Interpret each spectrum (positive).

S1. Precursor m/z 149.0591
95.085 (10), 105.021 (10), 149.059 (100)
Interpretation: Ion formula probably C9H9O2+. May be an in-source fragment. Retention 7.5 min.

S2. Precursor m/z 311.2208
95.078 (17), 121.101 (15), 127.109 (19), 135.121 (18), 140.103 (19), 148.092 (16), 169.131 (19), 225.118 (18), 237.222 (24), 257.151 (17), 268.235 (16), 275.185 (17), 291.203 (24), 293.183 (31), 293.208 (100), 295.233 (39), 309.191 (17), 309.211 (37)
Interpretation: Ion formula probably C18H31O4+. Much of the strong signal is not assigned to this ion. Retention 7.5 min.

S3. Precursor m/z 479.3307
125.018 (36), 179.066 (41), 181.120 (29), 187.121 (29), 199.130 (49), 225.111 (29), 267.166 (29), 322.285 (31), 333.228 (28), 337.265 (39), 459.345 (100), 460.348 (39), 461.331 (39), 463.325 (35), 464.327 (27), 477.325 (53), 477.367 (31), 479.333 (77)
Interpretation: Ion formula probably C26H48NaO6+. This scan alone may not settle the call. Much of the strong signal is not assigned to this ion. Retention 7.5 min.

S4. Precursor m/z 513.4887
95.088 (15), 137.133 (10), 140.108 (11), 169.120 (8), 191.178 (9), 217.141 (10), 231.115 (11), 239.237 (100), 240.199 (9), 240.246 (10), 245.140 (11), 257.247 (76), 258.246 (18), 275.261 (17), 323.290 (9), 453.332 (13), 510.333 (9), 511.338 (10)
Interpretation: The ion is C32H65O4+. This scan alone may not settle the call. Retention 7.6 min.
Annotated peaks: 137.133 = C10H17+; 191.178 = C14H23+; 217.141 = C11H21O4+; 239.237 = C16H31O+; 257.247 = C16H33O2+; 275.261 = C16H35O3+

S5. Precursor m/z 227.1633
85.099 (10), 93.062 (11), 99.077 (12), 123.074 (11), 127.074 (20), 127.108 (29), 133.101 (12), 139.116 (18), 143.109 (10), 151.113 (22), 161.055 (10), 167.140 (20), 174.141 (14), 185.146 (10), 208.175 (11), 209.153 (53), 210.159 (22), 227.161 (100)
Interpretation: Losses from the precursor: H2O to 209.153. Retention 7.7 min.

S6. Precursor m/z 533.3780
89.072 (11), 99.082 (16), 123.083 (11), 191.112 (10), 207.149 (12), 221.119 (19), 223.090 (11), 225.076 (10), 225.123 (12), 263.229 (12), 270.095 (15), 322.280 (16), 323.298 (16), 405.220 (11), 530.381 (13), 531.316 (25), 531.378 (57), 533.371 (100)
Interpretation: Fragments with one fitting formula: 99.082 C6H11O+, 89.072 C3H9N2O+. Retention 7.8 min.

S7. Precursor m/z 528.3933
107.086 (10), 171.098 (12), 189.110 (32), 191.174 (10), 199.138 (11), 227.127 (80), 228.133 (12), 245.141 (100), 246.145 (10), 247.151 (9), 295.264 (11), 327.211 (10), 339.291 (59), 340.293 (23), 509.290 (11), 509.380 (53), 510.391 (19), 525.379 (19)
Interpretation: Ion formula probably C30H55O7+. What was isolated is the M+1 isotope of that ion. Retention 7.8 min.

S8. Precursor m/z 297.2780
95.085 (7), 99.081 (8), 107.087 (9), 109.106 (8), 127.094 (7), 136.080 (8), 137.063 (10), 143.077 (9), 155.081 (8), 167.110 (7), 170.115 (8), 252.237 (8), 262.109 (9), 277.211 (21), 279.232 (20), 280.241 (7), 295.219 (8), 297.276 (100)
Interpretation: Ion formula probably C19H37O2+. This scan alone may not settle the call. Retention 7.9 min.

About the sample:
Sample origin: Homo sapiens
Instrument: maXis
Method: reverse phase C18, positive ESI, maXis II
Clinical group: deceased
Material: skin swab
Extract: 80% methanol
Treatment: decomposition of donor body outdoors
Dataset: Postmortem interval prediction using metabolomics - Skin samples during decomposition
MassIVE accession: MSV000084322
